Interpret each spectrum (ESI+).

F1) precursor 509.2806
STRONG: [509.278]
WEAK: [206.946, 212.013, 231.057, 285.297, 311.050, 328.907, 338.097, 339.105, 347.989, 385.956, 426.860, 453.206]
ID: Tentative composition C29H43NaO4P+. This ion alone may not settle the call. Observed at 8.1 min.

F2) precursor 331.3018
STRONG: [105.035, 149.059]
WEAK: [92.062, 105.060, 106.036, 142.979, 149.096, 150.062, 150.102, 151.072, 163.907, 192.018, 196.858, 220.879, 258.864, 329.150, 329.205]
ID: Formula: undetermined. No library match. Observed at 8.9 min.

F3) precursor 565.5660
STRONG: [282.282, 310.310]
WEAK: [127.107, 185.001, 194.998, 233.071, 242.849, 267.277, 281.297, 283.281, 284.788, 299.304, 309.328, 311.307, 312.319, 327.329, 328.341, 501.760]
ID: Composition C36H73N2O2+; not identified further. This scan alone may not settle the call. Observed at 9.3 min.

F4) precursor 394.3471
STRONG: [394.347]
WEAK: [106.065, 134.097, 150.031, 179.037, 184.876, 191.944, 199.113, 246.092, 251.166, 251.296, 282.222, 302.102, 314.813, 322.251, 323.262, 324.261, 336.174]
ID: Tentatively DODPA, CC(C)(C)CC(C)(C)c1ccc(Nc2ccc(C(C)(C)CC(C)(C)C)cc2)cc1 or a related isomer (C28H43N, [M+H]+). Class: Benzene and substituted derivatives. Observed at 9.9 min.
Chance of each structure for C28H43N [M+H]+: DODPA, CC(C)(C)CC(C)(C)c1ccc(Nc2ccc(C(C)(C)CC(C)(C)C)cc2)cc1: 0.48 | CCC(C)CC(C)(C)c1ccc(Nc2ccc(C(C)(C)CC(C)(C)C)cc2)cc1: 0.07 | something else: 0.45

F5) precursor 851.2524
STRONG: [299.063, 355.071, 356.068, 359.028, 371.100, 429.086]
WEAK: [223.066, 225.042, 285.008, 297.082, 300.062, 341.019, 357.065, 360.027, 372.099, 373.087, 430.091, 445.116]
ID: Reads as siloxane background ion. Observed at 10.4 min.

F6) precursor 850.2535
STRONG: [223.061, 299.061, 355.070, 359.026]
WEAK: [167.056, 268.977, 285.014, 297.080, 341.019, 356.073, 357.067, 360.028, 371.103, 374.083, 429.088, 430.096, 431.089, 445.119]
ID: Reads as siloxane background ion. Observed at 10.4 min.

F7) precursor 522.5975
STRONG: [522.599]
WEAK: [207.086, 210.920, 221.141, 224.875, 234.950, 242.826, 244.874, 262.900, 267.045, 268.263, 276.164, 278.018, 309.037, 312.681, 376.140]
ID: Tentative composition C36H76N+. Observed at 11.0 min.

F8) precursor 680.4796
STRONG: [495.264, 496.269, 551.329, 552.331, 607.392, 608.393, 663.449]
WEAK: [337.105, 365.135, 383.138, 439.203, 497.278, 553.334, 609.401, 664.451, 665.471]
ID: Assigned ions: 607.392 C38H56O4P+, 551.329 C34H48O4P+, 495.264 C30H40O4P+, 439.203 C26H32O4P+. Likely Tris(2,4-di-tert-butylphenyl)phosphate, CC(C)(C)c1ccc(OP(=O)(Oc2ccc(C(C)(C)C)cc2C(C)(C)C)Oc2ccc(C(C)(C)C)cc2C(C)(C)C)c(C(C)(C)C)c1 (C42H63O4P, [M+NH4]+). Class: Organic phosphoric acids and derivatives. Observed at 11.1 min.
Chance of each structure for C42H63O4P [M+NH4]+: Tris(2,4-di-tert-butylphenyl)phosphate, CC(C)(C)c1ccc(OP(=O)(Oc2ccc(C(C)(C)C)cc2C(C)(C)C)Oc2ccc(C(C)(C)C)cc2C(C)(C)C)c(C(C)(C)C)c1: 0.83 | something else: 0.17

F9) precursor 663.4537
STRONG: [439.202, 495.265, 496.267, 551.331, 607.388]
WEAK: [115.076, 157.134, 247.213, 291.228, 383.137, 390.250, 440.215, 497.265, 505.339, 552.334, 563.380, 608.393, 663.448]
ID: Likely Tris(2,4-di-tert-butylphenyl)phosphate, CC(C)(C)c1ccc(OP(=O)(Oc2ccc(C(C)(C)C)cc2C(C)(C)C)Oc2ccc(C(C)(C)C)cc2C(C)(C)C)c(C(C)(C)C)c1 (C42H63O4P, [M+H]+). Class: Organic phosphoric acids and derivatives. Observed at 11.2 min.
Chance of each structure for C42H63O4P [M+H]+: Tris(2,4-di-tert-butylphenyl)phosphate, CC(C)(C)c1ccc(OP(=O)(Oc2ccc(C(C)(C)C)cc2C(C)(C)C)Oc2ccc(C(C)(C)C)cc2C(C)(C)C)c(C(C)(C)C)c1: 0.79 | something else: 0.21

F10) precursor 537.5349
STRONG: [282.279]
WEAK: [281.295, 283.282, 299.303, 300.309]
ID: Tentatively N-[2-(hexadecanoylamino)ethyl]hexadecanamide, CCCCCCCCCCCCCCCC(=O)NCCNC(=O)CCCCCCCCCCCCCCC or a related isomer (C34H68N2O2, [M+H]+). Class: Fatty Acyls. Observed at 11.2 min.
Chance of each structure for C34H68N2O2 [M+H]+: N-[2-(hexadecanoylamino)ethyl]hexadecanamide, CCCCCCCCCCCCCCCC(=O)NCCNC(=O)CCCCCCCCCCCCCCC: 0.68 | something else: 0.32

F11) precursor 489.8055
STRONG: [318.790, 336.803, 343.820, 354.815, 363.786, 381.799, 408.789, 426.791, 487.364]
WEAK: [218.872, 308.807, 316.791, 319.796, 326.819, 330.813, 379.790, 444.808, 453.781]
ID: Reads as inorganic or metal-containing ion. Observed at 12.1 min.

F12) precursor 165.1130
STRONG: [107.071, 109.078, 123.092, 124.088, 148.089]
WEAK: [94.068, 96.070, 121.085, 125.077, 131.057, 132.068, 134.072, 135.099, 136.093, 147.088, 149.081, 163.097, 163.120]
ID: Neutral losses: CH5N to 134.072. Composition C8H13N4+; not identified further. This scan alone may not settle the call. Observed at 12.1 min.

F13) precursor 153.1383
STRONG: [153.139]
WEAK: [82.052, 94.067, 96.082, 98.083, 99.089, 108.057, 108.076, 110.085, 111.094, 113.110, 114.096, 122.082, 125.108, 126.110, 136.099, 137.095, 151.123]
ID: Neutral losses: C2H4 to 125.108. Composition C9H17N2+; not identified further. Observed at 12.1 min.

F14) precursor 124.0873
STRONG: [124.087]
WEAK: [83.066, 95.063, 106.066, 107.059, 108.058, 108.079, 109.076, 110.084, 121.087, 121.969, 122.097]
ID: Tentative composition C6H10N3+. Observed at 12.2 min.

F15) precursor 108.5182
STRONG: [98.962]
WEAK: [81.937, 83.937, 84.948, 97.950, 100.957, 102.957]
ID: Reads as inorganic or metal-containing ion. Observed at 12.2 min.

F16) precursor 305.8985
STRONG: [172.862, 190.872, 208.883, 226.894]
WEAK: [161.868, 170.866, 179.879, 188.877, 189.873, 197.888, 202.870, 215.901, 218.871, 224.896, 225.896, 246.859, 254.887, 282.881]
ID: Reads as inorganic or metal-containing ion. Observed at 12.4 min.

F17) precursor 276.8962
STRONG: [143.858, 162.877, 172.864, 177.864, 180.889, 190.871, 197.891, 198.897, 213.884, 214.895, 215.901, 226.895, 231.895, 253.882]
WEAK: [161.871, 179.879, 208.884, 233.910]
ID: Reads as inorganic or metal-containing ion. Observed at 12.4 min.

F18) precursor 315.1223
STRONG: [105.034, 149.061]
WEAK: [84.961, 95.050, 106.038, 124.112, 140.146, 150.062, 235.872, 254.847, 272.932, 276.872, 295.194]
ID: Assigned ions: 149.061 C9H9O2+, 105.034 C7H5O+. Likely Diethylene glycol dibenzoate, O=C(OCCOCCOC(=O)c1ccccc1)c1ccccc1 (C18H18O5, [M+H]+). Class: Benzene and substituted derivatives. Observed at 12.5 min.
Chance of each structure for C18H18O5 [M+H]+: Diethylene glycol dibenzoate, O=C(OCCOCCOC(=O)c1ccccc1)c1ccccc1: 0.78 | something else: 0.22

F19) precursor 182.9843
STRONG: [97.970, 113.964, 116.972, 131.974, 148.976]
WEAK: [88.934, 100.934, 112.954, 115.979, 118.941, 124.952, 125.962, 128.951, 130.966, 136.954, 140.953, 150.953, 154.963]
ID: Reads as inorganic or metal-containing ion. Observed at 12.5 min.

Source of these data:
Acquired on: maXis
Run details: method: positive ESI, C18 RP-UPLC, maXis Impact, methanol blank; run type: blank
